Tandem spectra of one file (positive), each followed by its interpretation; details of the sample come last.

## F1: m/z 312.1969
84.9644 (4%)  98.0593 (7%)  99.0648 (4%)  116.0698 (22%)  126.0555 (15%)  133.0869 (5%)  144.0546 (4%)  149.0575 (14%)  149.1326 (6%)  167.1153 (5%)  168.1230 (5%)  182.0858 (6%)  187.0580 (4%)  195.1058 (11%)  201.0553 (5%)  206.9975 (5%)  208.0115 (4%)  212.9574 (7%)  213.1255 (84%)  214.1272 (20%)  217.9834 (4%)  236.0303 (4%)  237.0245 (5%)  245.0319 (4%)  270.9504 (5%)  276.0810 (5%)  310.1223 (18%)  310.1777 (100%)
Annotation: Tentative composition C20H26NO2+. Observed at 43 s.

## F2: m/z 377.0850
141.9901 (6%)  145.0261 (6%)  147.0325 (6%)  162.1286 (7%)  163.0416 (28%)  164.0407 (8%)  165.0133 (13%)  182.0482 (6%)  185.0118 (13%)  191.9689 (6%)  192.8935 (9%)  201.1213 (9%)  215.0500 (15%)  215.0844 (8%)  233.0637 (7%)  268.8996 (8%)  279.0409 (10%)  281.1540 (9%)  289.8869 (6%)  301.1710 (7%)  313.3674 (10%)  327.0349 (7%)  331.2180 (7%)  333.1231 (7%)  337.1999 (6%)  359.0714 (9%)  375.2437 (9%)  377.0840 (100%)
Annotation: Tentative composition C16H18NaO9+. A better scan would help confirm this. Observed at 53 s.

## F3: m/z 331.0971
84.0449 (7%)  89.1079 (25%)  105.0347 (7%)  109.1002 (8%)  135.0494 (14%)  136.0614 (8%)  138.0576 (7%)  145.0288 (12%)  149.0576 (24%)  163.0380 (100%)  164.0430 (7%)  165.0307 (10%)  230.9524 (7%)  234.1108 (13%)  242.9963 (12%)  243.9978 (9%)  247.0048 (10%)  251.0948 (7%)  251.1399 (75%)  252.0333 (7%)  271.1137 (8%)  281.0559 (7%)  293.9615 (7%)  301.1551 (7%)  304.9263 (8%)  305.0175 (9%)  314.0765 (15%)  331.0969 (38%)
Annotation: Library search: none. No confident formula. Mass differences fit SO3 to 251.1399. Fragments with one fitting formula: 89.1079 C4H13N2+, 84.0449 C4H6NO+. Observed at 67 s.

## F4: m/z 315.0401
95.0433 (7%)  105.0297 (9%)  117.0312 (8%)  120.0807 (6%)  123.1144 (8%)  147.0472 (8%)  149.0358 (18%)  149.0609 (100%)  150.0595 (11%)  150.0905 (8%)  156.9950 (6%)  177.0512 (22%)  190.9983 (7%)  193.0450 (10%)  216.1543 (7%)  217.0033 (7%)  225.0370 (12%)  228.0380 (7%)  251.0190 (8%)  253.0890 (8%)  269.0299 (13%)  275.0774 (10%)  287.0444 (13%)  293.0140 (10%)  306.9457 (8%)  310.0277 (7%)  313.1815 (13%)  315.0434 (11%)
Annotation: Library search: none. No confident formula. Mass differences fit CO to 287.0444. Observed at 158 s.

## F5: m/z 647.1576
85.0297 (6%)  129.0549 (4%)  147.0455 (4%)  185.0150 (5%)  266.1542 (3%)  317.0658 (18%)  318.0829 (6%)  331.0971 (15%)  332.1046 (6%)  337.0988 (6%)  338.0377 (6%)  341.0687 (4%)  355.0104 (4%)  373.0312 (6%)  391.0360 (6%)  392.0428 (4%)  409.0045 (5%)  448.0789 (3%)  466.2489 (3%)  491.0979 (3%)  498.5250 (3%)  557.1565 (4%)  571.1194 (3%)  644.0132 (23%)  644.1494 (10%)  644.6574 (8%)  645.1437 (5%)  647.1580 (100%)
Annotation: The ion is C28H32NaO16+. Observed at 176 s.

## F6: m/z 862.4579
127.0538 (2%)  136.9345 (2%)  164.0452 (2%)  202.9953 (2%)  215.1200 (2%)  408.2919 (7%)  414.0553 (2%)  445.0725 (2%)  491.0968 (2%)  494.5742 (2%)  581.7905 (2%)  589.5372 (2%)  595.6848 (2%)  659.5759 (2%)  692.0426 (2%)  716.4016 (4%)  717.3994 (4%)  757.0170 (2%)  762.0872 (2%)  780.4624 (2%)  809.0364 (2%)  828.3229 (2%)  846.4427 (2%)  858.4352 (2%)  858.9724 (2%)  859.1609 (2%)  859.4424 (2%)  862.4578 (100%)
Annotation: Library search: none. No confident formula. Mass differences fit C6H10O4 to 716.4016. Fragments with one fitting formula: 127.0538 C10H7+. Observed at 197 s.

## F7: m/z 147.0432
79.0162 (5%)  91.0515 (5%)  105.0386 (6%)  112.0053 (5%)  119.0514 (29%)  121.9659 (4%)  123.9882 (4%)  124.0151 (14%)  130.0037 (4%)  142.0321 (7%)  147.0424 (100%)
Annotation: The ion is C9H7O2+. A better scan would help confirm this. Observed at 202 s.

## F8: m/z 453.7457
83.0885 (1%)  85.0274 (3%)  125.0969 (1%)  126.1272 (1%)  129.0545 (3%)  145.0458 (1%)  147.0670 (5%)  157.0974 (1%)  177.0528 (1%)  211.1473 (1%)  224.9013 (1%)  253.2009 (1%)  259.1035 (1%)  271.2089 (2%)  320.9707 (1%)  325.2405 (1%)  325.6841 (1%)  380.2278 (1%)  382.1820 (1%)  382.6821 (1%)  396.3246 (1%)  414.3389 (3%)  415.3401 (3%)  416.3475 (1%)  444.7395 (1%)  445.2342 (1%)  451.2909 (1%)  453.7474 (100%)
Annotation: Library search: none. No confident formula. Fragments with one fitting formula: 126.1272 C8H16N+, 125.0969 C8H13O+. Observed at 205 s.

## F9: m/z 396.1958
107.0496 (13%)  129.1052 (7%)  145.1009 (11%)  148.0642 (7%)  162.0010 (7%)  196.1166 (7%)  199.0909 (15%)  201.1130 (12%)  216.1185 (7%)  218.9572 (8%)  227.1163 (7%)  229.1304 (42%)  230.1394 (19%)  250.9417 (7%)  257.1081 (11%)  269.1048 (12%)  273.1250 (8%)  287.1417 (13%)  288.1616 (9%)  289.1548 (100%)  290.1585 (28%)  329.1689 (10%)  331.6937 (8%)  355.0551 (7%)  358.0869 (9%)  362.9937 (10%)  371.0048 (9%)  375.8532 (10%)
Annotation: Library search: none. Tentative formulas, best first: C19H30N3O4S+ (73% of fragment height). Fragments with one fitting formula: 145.1009 C11H13+, 107.0496 C7H7O+. Observed at 258 s.

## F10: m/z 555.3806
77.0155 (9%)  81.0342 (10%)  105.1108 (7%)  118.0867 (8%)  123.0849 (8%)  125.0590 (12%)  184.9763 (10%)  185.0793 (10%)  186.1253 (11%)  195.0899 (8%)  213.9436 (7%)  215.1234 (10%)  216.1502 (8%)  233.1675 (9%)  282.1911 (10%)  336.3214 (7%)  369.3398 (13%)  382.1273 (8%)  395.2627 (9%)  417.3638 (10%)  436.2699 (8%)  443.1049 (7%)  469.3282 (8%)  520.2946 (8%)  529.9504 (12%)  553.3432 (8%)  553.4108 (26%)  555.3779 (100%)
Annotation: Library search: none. No confident formula. Fragments with one fitting formula: 118.0867 C5H12NO2+, 81.0342 C5H5O+. Observed at 411 s.

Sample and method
Source: Homo sapiens
MS platform: impact
Time: day 12
Material: feces
Clinical group: healthy
Method: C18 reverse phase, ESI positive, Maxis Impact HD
Extract: ethanol-water (9:1)
Project: Malawi Legume Study
